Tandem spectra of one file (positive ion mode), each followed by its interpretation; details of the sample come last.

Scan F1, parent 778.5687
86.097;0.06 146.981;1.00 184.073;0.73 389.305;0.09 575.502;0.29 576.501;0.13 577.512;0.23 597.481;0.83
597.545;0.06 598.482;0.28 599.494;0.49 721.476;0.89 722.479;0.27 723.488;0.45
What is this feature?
Tentative composition C45H81NO7P+. This scan alone may not settle the call. Estimated probability 0.69. RT = 11.5 min.
Fragment ions: 86.097 C5H12N+; 389.305 C25H41O3+; 575.502 C37H67O4+

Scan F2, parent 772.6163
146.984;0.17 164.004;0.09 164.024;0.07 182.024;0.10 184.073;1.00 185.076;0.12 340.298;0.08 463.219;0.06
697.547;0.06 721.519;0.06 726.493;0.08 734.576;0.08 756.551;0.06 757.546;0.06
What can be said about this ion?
Likely the lipid PC O-36:2 (C44H86NO7P, [M+H]+). Estimated probability 0.76. RT = 11.7 min.
Fragment ions: 146.984 C4H4O4P+; 340.298 C24H38N+

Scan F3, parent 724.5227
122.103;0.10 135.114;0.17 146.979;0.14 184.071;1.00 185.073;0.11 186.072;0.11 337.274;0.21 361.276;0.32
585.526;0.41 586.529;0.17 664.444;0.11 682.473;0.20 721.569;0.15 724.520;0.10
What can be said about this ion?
Ion formula C41H75NO7P+; adduct and structure open. This scan alone may not settle the call. RT = 11.8 min

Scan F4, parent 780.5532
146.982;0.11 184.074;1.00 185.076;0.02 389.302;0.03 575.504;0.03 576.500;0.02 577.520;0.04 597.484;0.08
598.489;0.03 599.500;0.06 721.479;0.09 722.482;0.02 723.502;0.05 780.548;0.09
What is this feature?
Tentative composition C42H80NNaO8P+. Estimated probability 0.62. RT = 11.8 min.
Fragment ions: 146.982 C2H5NaO4P+; 721.479 C39H71NaO8P+ loss of C3H9N; 780.548 C42H80NNaO8P+ precursor

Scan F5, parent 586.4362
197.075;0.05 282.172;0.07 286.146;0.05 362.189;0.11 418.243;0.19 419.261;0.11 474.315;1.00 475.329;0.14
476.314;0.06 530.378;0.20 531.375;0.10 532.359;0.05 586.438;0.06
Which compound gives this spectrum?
Ion C36H61NO3P+, likely [M+H]+ of C36H60NO3P; structure open. Class: Benzene and substituted derivatives. This scan alone may not settle the call. Estimated probability 0.77. RT = 11.9 min.
Fragment ions: 362.189 C20H29NO3P+; 474.315 C28H45NO3P+ loss of C8H16; 586.438 C36H61NO3P+ precursor
Chance of each structure for C36H60NO3P [M+H]+: CCCCN(CCCC)P(=O)(Oc1ccc(C(C)(C)C)cc1C(C)(C)C)Oc1ccc(C(C)(C)C)cc1C(C)(C)C (in silico) (0.09); CC(C)(C)c1cc(C(C)(C)C)c(OP(N)(=O)Oc2c(C(C)(C)C)cc(C(C)(C)C)cc2C(C)(C)C)c(C(C)(C)C)c1 (in silico) (0.03); other (0.88)

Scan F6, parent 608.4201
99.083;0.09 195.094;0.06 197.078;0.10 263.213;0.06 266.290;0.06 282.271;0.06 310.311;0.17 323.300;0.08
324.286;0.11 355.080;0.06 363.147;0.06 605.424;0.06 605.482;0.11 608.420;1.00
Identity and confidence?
Tentative composition C36H60NNaO3P+. Another ion of the same compound would help confirm this. RT = 11.9 min

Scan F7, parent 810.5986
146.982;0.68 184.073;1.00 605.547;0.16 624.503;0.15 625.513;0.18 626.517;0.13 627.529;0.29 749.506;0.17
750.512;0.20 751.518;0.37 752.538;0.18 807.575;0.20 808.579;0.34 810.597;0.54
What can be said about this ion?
Ion formula C46H85NO8P+; adduct and structure open. This scan alone may not settle the call. RT = 11.9 min

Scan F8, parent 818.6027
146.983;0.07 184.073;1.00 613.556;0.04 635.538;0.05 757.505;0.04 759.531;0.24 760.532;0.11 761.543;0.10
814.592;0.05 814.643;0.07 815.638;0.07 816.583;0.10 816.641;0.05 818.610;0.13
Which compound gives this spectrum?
Likely the lipid PC O-40:7 (C48H84NO7P, [M+H]+). Estimated probability 0.75. RT = 11.9 min.
Fragment ions: 613.556 C41H73O3+; 759.531 C45H76O7P+ loss of C3H9N; 761.543 C45H78O7P+ loss of C3H7N; 818.610 C48H85NO7P+ precursor

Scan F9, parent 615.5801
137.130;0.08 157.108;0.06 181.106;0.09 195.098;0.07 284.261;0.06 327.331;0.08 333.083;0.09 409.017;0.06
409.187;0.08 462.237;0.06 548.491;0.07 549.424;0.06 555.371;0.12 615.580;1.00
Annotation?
Ion formula C38H76N2NaO2+; adduct and structure open. Another ion of the same compound would help confirm this. RT = 11.9 min

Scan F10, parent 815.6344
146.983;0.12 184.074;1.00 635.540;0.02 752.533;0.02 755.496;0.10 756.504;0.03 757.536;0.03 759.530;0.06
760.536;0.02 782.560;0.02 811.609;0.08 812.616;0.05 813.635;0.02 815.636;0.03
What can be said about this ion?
Likely the lipid PC 38:2 (C46H88NO8P, [M+H]+). The selected precursor is its M+1 isotope peak. Estimated probability 0.88. RT = 11.9 min

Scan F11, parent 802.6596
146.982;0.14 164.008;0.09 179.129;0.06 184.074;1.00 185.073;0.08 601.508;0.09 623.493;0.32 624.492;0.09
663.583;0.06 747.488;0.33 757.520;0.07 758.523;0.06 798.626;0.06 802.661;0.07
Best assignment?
A weak lead: PC O-38:2, C46H90NO7P, [M+H]+. The selected precursor is its M+2 isotope peak. Estimated probability 0.65. RT = 11.9 min

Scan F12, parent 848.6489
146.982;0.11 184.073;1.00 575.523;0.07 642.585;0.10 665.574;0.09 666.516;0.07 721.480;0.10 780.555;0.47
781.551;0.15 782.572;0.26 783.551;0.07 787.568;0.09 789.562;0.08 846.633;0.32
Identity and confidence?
A weak lead: PC O-42:6, C50H90NO7P, [M+H]+. RT = 12.0 min

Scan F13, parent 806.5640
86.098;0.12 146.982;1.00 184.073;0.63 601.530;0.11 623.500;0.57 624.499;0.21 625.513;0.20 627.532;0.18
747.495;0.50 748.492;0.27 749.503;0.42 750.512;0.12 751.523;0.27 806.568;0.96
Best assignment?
Tentative composition C46H81NO8P+. Class: Glycerophospholipids. Estimated probability 0.63. RT = 12.0 min.
Fragment ions: 625.513 C34H74O7P+ loss of C12H7NO; 627.532 C41H71O4+ loss of C5H10NO4P; 747.495 C43H72O8P+ loss of C3H9N; 748.492 C42H71NO8P+ loss of C4H10; 751.523 C43H76O8P+ loss of C3H5N; 806.568 C46H81NO8P+ precursor

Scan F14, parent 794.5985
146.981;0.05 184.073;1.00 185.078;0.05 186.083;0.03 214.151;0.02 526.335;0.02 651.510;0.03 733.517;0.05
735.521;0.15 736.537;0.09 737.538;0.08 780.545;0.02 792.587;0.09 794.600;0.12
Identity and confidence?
A weak lead: PC O-38:5, C46H84NO7P, [M+H]+. This scan alone may not settle the call. Estimated probability 0.69. RT = 12.0 min

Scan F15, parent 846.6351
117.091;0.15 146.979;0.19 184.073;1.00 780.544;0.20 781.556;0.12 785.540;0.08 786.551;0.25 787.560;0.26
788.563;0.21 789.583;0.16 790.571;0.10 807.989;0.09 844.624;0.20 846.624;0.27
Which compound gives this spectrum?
Tentative composition C50H89NO7P+. Class: Glycerophospholipids. Estimated probability 0.64. RT = 12.0 min.
Fragment ions: 117.091 C6H13O2+; 786.551 C47H79O7P+•; 787.560 C47H80O7P+ loss of C3H9N; 790.571 C46H81NO7P+ loss of C4H8

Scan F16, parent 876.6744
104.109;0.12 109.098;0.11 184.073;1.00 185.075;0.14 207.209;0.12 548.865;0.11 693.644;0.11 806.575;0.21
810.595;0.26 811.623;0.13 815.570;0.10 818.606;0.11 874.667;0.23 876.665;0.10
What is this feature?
Tentative composition C50H96NNaO7P+. This scan alone may not settle the call. Estimated probability 0.70. RT = 12.1 min.
Fragment ions: 818.606 C46H86NNaO7P+ loss of C4H10

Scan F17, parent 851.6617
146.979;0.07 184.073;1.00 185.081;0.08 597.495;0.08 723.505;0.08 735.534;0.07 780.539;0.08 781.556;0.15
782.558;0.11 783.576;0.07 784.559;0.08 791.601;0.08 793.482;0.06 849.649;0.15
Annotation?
Likely the lipid SM 44:5;O3 (C49H91N2O7P, [M+H]+). Estimated probability 0.75. RT = 12.2 min.
Fragment ions: 185.081 C9H13O4+; 723.505 C40H72N2O7P+ loss of C9H20; 735.534 C43H76O7P+ loss of C6H16N2; 791.601 C46H84N2O6P+ loss of C3H8O

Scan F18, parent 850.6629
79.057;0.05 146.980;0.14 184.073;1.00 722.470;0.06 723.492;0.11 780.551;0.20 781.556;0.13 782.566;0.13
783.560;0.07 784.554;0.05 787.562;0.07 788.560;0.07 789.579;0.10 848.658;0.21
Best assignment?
Tentative composition C50H93NO7P+. Estimated probability 0.58. RT = 12.2 min

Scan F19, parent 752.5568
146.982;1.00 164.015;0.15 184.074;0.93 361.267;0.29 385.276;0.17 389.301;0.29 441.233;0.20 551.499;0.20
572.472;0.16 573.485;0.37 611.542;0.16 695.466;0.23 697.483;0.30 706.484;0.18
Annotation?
Tentative composition C43H79NO7P+. RT = 12.3 min

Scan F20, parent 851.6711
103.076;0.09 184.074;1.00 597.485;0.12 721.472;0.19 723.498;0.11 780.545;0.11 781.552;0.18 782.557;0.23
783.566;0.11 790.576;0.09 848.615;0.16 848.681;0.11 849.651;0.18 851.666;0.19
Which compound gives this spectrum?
Tentative composition C50H93NO7P+. The selected precursor is its M+1 isotope peak. RT = 12.3 min

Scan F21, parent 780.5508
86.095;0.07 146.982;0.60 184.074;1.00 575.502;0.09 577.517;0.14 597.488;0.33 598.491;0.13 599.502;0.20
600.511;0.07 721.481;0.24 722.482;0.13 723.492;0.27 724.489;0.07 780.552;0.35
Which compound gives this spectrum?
Tentative composition C42H80NNaO8P+. Class: Glycerophospholipids. Estimated probability 0.62. RT = 12.3 min.
Fragment ions: 146.982 C2H5NaO4P+; 722.482 C39H72NaO8P+•; 723.492 C39H73NaO8P+ loss of C3H7N; 724.489 C38H72NNaO8P+ loss of C4H8; 780.552 C42H80NNaO8P+ precursor

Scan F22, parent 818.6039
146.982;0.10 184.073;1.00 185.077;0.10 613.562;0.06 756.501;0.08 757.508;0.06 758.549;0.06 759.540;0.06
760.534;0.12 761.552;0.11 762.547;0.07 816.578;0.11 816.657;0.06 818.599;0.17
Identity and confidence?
Likely the lipid PC O-40:7 (C48H84NO7P, [M+H]+). Estimated probability 0.80. RT = 12.3 min.
Fragment ions: 758.549 C45H77NO6P+ loss of C3H8O; 818.599 C48H85NO7P+ precursor

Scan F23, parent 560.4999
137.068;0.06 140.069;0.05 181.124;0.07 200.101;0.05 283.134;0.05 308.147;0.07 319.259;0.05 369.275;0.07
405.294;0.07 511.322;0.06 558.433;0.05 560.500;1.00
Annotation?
Ion formula C34H67NNaO3+; adduct and structure open. Another ion of the same compound would help confirm this. RT = 12.4 min

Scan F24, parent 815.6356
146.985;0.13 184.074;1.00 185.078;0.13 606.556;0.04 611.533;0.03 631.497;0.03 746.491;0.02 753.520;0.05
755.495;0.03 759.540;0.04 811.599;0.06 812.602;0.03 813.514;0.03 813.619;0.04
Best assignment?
A weak lead: PC 38:2, C46H88NO8P, [M+H]+. The selected precursor is its M+1 isotope peak. Estimated probability 0.69. RT = 12.5 min

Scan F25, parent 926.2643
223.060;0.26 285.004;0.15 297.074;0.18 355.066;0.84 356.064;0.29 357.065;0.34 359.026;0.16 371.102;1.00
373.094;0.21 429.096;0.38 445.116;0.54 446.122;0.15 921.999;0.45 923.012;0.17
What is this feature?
Reads as siloxane background ion. This scan alone may not settle the call. Estimated probability 0.93. RT = 12.5 min

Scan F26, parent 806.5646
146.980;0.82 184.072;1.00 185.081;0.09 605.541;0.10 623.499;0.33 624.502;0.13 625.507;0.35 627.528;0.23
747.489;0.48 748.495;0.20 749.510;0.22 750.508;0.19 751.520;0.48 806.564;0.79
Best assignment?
A weak lead: PC 38:6, C46H80NO8P, [M+H]+. Estimated probability 0.59. RT = 12.5 min.
Fragment ions: 185.081 C9H13O4+; 749.510 C43H74O8P+ loss of C3H7N; 750.508 C42H73NO8P+ loss of C4H8; 806.564 C46H81NO8P+ precursor

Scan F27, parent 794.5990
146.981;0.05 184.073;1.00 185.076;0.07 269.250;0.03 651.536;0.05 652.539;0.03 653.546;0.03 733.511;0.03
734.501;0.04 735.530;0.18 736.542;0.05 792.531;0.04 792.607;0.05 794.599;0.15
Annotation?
A weak lead: PC O-38:5, C46H84NO7P, [M+H]+. This scan alone may not settle the call. Estimated probability 0.66. RT = 12.5 min.
Fragment ions: 651.536 C43H71O4+ loss of C3H14NO3P; 735.530 C43H76O7P+ loss of C3H9N; 794.599 C46H85NO7P+ precursor

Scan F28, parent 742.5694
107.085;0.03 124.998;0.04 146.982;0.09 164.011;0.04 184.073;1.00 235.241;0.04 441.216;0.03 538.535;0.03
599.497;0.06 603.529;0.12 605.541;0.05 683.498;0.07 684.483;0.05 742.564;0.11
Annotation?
A weak lead: PC O-34:3, C42H80NO7P, [M+H]+. Estimated probability 0.58. RT = 12.7 min.
Fragment ions: 683.498 C39H72O7P+ loss of C3H9N

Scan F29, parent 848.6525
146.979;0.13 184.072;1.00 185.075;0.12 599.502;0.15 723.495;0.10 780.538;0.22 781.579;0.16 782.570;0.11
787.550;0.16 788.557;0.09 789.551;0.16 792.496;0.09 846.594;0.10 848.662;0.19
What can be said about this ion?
Likely the lipid PC O-42:6 (C50H90NO7P, [M+H]+). RT = 12.7 min

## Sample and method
Species: Homo sapiens
Mass spectrometer: maXis
Sample: method: Bruker maXis Impact II, C18 reversed-phase LC-MS/MS; material: sputum; clinical group: cystic fibrosis; extract: ethyl acetate and methanol
Project: Longitudinal CF Sputum Samples
